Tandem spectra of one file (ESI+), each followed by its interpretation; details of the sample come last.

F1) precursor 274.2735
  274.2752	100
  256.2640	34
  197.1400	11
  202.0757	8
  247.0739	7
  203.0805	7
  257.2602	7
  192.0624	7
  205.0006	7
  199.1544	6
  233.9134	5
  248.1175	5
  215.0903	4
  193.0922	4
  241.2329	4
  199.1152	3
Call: Tentative composition C16H36NO2+. RT 5.4 min.

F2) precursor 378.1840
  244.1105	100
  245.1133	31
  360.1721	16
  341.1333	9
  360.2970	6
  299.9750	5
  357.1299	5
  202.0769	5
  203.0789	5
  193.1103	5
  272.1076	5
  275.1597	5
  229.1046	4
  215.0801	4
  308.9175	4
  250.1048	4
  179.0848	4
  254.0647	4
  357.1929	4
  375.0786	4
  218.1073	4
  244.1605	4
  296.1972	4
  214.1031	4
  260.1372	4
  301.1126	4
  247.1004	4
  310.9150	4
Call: Tentative composition C27H24NO+. A better scan would help confirm this. RT 5.1 min.

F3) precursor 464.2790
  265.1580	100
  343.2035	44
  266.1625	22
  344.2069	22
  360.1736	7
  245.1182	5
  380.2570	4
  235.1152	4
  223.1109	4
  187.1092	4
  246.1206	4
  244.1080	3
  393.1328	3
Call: Tentative composition C29H38NO4+. Estimated probability 0.57. RT 5.5 min.
Assigned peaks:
380.2570 C25H34NO2+ (C4H4O2 lost)
265.1580 C19H21O+
245.1182 C15H17O3+

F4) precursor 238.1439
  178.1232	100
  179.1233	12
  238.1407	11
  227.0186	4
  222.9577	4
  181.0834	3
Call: Likely formula C13H19NO3 ([M+H]+, ion C13H20NO3+). A better scan would help confirm this. Estimated probability 0.80. RT 4.9 min.
Assigned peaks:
238.1407 precursor
178.1232 C11H16NO+ (C2H4O2 lost)

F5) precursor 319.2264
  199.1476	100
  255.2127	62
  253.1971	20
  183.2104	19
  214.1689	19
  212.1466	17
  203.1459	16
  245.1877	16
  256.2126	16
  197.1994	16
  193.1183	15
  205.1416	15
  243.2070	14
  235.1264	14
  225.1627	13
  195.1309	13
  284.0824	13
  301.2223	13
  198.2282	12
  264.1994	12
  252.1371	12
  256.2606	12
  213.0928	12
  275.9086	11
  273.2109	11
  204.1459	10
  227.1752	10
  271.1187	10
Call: Composition C20H31O3+; not identified further. Some main peaks are unassigned, so the spectrum may be mixed. RT 5.4 min.

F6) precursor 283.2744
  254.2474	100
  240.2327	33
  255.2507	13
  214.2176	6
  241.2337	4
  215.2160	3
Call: Tentative composition C17H35N2O+. A better scan would help confirm this. Estimated probability 0.89. RT 5.4 min.
Assigned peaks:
254.2474 C16H32NO+ (CH3N lost)
240.2327 C15H30NO+ (C2H5N lost)

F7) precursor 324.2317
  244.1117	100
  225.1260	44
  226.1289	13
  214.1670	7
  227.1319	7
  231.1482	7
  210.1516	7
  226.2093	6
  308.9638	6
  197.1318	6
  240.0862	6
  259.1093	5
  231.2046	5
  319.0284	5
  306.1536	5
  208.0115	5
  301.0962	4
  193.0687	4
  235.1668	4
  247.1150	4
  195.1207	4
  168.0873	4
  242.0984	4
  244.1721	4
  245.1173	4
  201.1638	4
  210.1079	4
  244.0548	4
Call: Tentative composition C22H30NO+. A better scan would help confirm this. Some main peaks are unassigned, so the spectrum may be mixed. RT 5.1 min.

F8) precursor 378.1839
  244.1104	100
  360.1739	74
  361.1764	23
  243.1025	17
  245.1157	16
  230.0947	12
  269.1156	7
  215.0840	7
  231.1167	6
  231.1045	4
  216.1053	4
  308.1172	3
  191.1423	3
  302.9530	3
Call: Precursor loses H2O to 360.1739. Ranked ion formulas (unconfirmed): C19H28N3O3S+, score 0.49. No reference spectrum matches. RT 5.0 min.

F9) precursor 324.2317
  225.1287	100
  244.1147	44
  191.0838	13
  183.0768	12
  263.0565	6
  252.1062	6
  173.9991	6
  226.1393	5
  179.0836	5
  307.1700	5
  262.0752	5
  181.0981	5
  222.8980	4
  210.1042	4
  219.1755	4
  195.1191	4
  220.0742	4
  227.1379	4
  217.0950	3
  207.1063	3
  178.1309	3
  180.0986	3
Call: Tentative composition C22H30NO+. A better scan would help confirm this. RT 5.1 min.

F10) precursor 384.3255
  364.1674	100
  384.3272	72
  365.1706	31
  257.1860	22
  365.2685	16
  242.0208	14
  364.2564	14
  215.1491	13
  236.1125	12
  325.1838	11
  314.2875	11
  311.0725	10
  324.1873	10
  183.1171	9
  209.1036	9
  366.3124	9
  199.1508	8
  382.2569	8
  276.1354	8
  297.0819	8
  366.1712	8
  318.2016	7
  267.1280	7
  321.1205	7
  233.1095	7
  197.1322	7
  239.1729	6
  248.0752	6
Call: Tentative composition C26H42NO+. A better scan would help confirm this. Some main peaks are unassigned, so the spectrum may be mixed. RT 5.6 min.

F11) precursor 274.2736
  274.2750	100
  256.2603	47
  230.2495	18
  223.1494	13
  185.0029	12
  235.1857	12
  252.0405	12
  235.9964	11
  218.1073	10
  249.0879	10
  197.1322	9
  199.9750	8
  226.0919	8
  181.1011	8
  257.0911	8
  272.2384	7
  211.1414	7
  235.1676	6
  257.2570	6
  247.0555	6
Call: Composition C16H36NO2+; not identified further. A better scan would help confirm this. RT 5.4 min.

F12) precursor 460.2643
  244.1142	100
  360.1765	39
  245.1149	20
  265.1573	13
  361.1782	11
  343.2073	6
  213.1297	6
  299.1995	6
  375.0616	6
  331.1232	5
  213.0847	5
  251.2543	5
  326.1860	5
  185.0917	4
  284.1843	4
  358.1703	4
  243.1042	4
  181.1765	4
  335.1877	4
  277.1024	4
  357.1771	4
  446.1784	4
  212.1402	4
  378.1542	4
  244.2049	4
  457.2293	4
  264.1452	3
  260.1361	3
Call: Ranked ion formulas (unconfirmed): C21H38N3O8+, score 0.13. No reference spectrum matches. RT 5.5 min.

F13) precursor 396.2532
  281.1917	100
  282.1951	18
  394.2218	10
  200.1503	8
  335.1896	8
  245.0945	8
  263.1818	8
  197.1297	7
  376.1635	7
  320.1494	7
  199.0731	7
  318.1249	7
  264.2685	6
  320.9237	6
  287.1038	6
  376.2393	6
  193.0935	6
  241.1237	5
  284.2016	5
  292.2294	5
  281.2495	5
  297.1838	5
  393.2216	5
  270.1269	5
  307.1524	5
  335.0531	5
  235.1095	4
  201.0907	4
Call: Tentative composition C25H34NO3+. A better scan would help confirm this. RT 5.5 min.

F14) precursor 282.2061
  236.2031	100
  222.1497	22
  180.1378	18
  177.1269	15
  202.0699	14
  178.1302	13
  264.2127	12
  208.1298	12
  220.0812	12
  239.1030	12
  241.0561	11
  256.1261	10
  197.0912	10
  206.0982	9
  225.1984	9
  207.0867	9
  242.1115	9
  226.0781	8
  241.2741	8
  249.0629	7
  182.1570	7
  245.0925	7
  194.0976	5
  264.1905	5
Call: Tentative composition C16H28NO3+. RT 5.1 min.

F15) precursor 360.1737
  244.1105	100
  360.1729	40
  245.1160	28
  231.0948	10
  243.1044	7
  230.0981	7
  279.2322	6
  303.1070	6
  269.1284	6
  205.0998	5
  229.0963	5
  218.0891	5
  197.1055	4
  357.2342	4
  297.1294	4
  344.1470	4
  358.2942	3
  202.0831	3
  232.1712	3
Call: Ranked ion formulas (unconfirmed): C19H26N3O2S+, score 0.48. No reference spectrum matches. RT 5.0 min.

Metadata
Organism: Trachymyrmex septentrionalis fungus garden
Acquired on: maXis
Material: fungus garden
Extract: dichloromethane/methanol
Method: C18 reversed phase, ESI, maXis Q-TOF
Title: NSF T septentrionalis Fungus Gardens Extracts 01
